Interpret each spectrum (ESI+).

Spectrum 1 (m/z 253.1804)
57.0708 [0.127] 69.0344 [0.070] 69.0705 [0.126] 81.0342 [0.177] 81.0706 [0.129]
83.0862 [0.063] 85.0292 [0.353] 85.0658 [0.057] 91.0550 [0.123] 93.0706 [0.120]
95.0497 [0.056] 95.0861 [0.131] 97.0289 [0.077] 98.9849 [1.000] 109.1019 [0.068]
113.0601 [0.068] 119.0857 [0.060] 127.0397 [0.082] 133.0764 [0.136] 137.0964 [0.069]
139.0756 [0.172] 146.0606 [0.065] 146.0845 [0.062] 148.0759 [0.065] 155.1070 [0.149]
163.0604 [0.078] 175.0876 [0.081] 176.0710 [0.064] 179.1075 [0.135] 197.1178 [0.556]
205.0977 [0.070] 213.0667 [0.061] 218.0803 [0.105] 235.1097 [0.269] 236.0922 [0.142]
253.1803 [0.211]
Likely formula C15H24O3 ([M+H]+, ion C15H25O3+). Estimated probability 0.76. RT 21.4 min.
Peaks:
- 253.1803 precursor
- 197.1178 C11H17O3+ loss of C4H8
- 179.1075 C11H15O2+ loss of C4H10O
- 155.1070 C9H15O2+ loss of C6H10O
- 139.0756 C8H11O2+
- 137.0964 C9H13O+
- 127.0397 C6H7O3+
- 119.0857 C9H11+
- 113.0601 C6H9O2+
- 109.1019 C8H13+
- 97.0289 C5H5O2+
- 95.0861 C7H11+
- 95.0497 C6H7O+
- 93.0706 C7H9+
- 91.0550 C7H7+
- 85.0658 C5H9O+
- 85.0292 C4H5O2+
- 83.0862 C6H11+
- 81.0706 C6H9+
- 81.0342 C5H5O+
- 69.0705 C5H9+
- 69.0344 C4H5O+
- 57.0708 C4H9+

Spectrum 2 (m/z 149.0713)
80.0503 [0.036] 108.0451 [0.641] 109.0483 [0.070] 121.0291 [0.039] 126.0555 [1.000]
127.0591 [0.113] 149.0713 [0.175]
Best ion formula, uncertain: C8H9N2O+. Some main peaks are unassigned, so the spectrum may be mixed. RT 21.4 min.

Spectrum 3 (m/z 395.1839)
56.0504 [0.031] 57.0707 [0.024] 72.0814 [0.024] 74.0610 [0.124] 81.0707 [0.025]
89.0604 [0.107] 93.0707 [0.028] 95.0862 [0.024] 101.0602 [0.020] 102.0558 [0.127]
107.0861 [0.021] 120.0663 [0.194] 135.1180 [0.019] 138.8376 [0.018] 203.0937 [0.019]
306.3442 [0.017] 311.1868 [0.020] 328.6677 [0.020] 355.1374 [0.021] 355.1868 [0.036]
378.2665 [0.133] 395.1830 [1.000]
Fragments with one fitting formula: 135.1180 C10H15+, 120.0663 C4H10NO3+, 107.0861 C8H11+, 102.0558 C4H8NO2+, 101.0602 C5H9O2+, 95.0862 C7H11+, 93.0707 C7H9+, 89.0604 C4H9O2+, 81.0707 C6H9+, 72.0814 C4H10N+. Commonly read as 89.0604 (polyethylene glycol unit), though other structures fit. RT 21.4 min.

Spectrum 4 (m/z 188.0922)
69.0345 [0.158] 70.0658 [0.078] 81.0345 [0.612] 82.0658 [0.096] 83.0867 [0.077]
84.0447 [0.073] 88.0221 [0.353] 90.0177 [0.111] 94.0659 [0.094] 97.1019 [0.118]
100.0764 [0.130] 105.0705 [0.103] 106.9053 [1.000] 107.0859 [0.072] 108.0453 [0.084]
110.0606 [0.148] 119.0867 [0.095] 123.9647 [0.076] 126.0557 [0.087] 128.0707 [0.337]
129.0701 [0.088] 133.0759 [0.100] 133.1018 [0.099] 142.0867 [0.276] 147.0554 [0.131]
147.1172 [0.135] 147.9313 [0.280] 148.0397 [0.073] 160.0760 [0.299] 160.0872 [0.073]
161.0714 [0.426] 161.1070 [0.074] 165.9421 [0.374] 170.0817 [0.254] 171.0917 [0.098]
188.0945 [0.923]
Precursor loses H2O to 170.0817, CH2O2 to 142.0867, C2H4O2 to 128.0707. Fragments with one fitting formula: 170.0817 C8H12NO3+, 142.0867 C7H12NO2+, 126.0557 C6H8NO2+, 110.0606 C6H8NO+, 100.0764 C5H10NO+, 94.0659 C6H8N+, 84.0447 C4H6NO+, 82.0658 C5H8N+, 70.0658 C4H8N+. RT 21.4 min.

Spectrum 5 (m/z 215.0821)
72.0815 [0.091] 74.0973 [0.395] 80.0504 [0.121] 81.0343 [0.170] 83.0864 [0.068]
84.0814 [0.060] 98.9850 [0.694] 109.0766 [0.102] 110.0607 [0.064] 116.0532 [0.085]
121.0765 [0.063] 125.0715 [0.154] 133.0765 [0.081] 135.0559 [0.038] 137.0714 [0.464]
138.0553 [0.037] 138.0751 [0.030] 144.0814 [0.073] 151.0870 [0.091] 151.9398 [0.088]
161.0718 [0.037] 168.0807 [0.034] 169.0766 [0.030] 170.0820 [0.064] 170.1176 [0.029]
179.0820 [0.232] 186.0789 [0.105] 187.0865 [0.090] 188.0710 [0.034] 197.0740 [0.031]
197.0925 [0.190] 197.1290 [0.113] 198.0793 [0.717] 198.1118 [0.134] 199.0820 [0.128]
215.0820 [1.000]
The ion is C12H11N2O2+. RT 21.4 min.

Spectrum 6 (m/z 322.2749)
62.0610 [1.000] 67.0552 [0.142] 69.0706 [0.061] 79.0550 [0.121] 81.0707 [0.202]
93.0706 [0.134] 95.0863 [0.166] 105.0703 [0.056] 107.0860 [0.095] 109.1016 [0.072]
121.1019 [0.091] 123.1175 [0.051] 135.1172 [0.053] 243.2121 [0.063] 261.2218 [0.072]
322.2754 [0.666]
A weak lead: NAE 18:3, C20H35NO2, [M+H]+. Estimated probability 0.97. RT 21.4 min.
Peaks:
- 322.2754 precursor
- 261.2218 C18H29O+ loss of C2H7NO
- 243.2121 C18H27+ loss of C2H9NO2
- 135.1172 C10H15+
- 123.1175 C9H15+
- 121.1019 C9H13+
- 109.1016 C8H13+
- 107.0860 C8H11+
- 105.0703 C8H9+
- 95.0863 C7H11+
- 93.0706 C7H9+
- 81.0707 C6H9+
- 79.0550 C6H7+
- 69.0706 C5H9+
- 67.0552 C5H7+
- 62.0610 C2H8NO+

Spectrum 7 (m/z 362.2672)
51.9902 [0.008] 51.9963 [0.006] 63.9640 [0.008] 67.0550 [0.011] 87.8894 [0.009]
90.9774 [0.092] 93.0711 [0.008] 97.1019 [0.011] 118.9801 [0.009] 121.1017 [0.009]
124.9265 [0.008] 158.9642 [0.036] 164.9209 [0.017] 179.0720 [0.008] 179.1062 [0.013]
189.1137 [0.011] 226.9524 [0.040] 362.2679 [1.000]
Fragments with one fitting formula: 121.1017 C9H13+, 97.1019 C7H13+, 67.0550 C5H7+. RT 21.4 min.

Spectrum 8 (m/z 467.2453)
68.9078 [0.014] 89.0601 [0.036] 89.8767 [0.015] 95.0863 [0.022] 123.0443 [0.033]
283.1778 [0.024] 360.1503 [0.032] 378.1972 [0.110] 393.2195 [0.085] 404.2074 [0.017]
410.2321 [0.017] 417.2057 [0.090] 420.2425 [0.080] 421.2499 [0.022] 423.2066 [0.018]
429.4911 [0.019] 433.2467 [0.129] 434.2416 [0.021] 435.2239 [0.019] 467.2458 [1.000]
Fragments with one fitting formula: 123.0443 C7H7O2+, 95.0863 C7H11+, 89.0601 C4H9O2+. Commonly read as 89.0601 (polyethylene glycol unit), though other structures fit. RT 21.4 min.

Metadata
Organism: Cyrtopodium glutiniferum
Instrument: Q Exactive Plus
Preparation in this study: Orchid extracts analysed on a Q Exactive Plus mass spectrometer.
Study: Cyrtopodium glutiniferum Atlantic Forest
MassIVE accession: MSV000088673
